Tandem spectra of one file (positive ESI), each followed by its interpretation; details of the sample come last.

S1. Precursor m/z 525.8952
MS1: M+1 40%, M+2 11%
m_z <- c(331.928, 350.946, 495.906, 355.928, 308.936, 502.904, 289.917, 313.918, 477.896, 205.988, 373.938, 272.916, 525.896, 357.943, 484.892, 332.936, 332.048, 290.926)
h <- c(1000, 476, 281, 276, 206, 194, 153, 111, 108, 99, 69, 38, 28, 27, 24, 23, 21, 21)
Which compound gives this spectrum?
Reads as inorganic or metal-containing ion. RT = 1383 s

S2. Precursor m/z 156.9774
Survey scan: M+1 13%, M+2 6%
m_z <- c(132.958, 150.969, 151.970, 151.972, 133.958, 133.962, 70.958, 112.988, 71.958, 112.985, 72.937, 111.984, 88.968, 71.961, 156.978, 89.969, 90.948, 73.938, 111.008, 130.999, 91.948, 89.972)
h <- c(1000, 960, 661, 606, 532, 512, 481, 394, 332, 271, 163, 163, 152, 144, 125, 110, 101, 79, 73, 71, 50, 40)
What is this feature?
Reads as inorganic or metal-containing ion. RT = 1589 s

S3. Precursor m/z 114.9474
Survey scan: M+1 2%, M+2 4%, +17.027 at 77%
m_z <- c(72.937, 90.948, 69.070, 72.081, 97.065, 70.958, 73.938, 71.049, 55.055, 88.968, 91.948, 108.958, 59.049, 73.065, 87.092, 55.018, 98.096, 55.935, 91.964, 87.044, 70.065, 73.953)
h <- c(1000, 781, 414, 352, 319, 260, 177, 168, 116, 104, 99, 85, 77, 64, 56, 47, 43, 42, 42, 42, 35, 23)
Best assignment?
Losses from the precursor: C2H2O to 72.937, CO2 to 70.958. No confident formula. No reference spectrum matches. RT = 1589 s

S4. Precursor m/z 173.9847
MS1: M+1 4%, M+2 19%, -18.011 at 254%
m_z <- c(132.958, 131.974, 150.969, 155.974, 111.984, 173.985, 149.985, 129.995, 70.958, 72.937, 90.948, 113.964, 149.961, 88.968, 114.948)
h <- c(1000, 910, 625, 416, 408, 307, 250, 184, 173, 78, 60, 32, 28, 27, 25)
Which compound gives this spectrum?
Reads as inorganic or metal-containing ion. RT = 1593 s

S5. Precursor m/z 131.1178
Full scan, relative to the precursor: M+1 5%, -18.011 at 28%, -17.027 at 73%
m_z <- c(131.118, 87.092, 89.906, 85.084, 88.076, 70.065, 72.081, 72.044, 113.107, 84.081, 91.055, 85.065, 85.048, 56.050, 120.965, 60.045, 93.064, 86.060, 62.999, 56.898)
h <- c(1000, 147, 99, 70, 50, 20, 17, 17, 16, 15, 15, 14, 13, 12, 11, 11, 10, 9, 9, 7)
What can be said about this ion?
Ion C6H15N2O+, likely [M+H]+ of C6H14N2O; structure open. RT = 1417 s.
Peak formulas, by exact mass: m/z 131.118 C6H15N2O+ precursor; m/z 113.107 C6H13N2+ (H2O lost); m/z 88.076 C4H10NO+ (C2H5N lost); m/z 87.092 C4H11N2+ (C2H4O lost); m/z 86.060 C4H8NO+ (C2H7N lost); m/z 85.065 C5H9O+ (CH6N2 lost); m/z 84.081 C5H10N+ (CH5NO lost); m/z 72.081 C4H10N+ (C2H5NO lost); m/z 72.044 C3H6NO+ (C3H9N lost); m/z 70.065 C4H8N+ (C2H7NO lost); m/z 60.045 C2H6NO+ (C4H9N lost); m/z 56.050 C3H6N+ (C3H9NO lost)
Ranked candidates for C6H14N2O [M+H]+: 1-Piperazineethanol, OCCN1CCNCC1 28%; none of these 72%

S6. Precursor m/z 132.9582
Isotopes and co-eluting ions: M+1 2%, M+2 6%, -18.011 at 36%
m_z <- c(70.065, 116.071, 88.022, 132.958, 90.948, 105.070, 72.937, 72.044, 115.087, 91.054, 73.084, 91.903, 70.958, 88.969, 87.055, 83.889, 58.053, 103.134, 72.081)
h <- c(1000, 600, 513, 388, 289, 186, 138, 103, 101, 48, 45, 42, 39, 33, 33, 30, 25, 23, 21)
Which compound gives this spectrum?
Losses from the precursor: C2H2O to 90.948, C2H4O2 to 72.937. No confident formula. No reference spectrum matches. RT = 1382 s

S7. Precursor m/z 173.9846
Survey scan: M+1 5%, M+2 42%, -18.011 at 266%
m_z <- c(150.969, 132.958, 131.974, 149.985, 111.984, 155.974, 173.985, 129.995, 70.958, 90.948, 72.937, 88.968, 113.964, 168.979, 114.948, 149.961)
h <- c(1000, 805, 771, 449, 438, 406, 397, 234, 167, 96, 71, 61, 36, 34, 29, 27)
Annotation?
Reads as inorganic or metal-containing ion. RT = 1491 s

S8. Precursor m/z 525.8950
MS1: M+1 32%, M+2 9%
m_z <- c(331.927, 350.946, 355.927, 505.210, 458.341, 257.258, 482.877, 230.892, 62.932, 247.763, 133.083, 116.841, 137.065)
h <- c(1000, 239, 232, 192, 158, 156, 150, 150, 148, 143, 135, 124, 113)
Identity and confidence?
Reads as inorganic or metal-containing ion. RT = 1483 s

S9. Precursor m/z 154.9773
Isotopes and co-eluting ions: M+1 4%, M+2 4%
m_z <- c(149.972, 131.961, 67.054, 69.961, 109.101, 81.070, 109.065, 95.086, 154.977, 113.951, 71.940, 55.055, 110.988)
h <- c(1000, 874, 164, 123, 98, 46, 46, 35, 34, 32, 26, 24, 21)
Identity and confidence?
No confident formula. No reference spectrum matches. RT = 1620 s

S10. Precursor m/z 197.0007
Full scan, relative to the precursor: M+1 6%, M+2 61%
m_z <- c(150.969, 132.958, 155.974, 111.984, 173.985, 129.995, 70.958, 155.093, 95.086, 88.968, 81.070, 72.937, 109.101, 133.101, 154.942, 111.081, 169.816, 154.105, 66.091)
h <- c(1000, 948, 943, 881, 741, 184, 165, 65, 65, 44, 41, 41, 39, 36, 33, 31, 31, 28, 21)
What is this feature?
Reads as inorganic or metal-containing ion. RT = 1409 s

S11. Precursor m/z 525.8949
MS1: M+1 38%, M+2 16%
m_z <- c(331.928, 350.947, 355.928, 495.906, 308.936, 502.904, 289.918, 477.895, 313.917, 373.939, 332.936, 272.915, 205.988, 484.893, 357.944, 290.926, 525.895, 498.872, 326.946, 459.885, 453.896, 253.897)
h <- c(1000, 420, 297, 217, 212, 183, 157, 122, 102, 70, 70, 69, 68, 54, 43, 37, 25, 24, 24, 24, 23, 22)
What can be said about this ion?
Reads as inorganic or metal-containing ion. RT = 1591 s

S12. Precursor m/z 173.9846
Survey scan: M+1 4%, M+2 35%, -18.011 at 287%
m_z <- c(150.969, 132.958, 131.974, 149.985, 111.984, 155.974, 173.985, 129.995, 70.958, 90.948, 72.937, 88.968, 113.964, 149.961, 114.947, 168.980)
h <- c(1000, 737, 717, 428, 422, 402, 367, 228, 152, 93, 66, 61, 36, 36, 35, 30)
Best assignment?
Reads as inorganic or metal-containing ion. RT = 1433 s

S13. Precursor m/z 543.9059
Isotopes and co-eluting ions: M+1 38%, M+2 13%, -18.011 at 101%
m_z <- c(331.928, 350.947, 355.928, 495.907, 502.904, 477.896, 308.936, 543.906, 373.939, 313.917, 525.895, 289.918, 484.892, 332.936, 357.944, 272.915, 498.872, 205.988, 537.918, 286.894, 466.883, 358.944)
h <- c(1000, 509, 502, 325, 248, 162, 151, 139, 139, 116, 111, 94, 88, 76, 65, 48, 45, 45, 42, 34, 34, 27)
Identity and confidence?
Reads as inorganic or metal-containing ion. RT = 1591 s

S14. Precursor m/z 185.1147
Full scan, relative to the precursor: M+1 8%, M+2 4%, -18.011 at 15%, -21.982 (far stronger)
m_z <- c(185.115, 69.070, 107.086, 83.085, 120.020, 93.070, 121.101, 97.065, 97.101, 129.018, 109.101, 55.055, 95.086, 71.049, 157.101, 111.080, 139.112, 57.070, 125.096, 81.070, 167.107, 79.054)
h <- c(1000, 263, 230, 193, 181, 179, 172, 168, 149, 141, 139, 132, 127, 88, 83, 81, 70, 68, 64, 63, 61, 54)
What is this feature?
By mass alone: 111.080 C7H11O+, 57.070 C4H9+. No confident formula. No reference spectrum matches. RT = 1625 s

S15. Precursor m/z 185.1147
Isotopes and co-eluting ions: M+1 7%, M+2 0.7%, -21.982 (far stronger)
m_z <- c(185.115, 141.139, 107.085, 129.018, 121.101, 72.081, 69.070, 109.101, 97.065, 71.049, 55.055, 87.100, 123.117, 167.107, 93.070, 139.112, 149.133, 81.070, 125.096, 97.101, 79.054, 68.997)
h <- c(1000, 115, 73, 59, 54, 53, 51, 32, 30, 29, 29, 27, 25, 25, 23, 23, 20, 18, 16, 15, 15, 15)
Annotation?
No confident formula. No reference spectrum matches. RT = 1380 s

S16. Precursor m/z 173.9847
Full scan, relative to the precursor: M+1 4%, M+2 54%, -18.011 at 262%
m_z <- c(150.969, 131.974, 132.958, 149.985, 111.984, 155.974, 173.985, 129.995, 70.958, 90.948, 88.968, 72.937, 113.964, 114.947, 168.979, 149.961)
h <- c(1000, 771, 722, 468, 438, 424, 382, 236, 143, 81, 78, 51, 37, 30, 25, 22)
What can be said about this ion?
Reads as inorganic or metal-containing ion. RT = 1520 s

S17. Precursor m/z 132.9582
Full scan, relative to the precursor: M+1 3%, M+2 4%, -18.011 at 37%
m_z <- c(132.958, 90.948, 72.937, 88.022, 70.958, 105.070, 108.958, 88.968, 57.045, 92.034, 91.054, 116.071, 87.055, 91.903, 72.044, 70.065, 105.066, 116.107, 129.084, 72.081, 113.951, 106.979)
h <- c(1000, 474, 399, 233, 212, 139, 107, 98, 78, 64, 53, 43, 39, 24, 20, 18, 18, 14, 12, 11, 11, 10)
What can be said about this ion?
Likely iron adduct ion: FeC2H5O3+. RT = 1499 s

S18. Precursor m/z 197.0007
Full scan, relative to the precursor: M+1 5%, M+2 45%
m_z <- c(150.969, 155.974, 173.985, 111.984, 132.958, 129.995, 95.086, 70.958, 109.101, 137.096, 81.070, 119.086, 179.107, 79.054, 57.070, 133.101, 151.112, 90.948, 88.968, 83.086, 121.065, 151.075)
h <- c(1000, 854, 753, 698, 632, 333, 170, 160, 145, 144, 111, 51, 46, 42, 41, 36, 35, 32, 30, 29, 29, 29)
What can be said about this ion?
Reads as inorganic or metal-containing ion. RT = 1568 s

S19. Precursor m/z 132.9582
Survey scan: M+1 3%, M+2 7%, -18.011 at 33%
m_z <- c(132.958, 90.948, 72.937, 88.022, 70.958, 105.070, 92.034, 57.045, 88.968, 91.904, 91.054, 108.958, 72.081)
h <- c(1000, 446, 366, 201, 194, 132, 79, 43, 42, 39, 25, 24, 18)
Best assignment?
Likely iron adduct ion: FeC2H5O3+. RT = 1563 s

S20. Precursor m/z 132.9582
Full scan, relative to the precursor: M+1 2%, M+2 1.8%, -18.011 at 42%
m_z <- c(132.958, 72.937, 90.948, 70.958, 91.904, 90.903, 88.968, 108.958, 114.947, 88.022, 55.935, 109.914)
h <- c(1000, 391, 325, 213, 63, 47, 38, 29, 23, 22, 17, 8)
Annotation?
Reads as inorganic or metal-containing ion. RT = 1588 s

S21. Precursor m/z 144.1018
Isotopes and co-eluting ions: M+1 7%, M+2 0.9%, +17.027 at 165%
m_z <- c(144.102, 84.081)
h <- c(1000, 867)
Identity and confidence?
Composition C7H14NO2+; not identified further. This scan alone may not settle the call. RT = 1341 s.
Peak formulas, by exact mass: m/z 144.102 C7H14NO2+ precursor; m/z 84.081 C5H10N+ (C2H4O2 lost)

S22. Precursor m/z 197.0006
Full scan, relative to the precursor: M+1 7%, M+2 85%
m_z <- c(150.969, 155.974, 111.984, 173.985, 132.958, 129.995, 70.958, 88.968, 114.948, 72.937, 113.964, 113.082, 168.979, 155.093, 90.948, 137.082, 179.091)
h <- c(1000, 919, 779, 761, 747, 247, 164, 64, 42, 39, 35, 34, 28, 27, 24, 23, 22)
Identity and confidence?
Reads as inorganic or metal-containing ion. RT = 1381 s

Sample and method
Source: Mus musculus
Mass spectrometer: Thermo Exactive Plus Orbitrap
Sample: material: bone marrow-derived macrophages; treatment: LPS; genotype: wild type; method: HILIC, positive mode; time: 9 h; chromatography: HILIC; XBridge BEH Amide (150 x 2.1mm, 2.5um)
Dataset: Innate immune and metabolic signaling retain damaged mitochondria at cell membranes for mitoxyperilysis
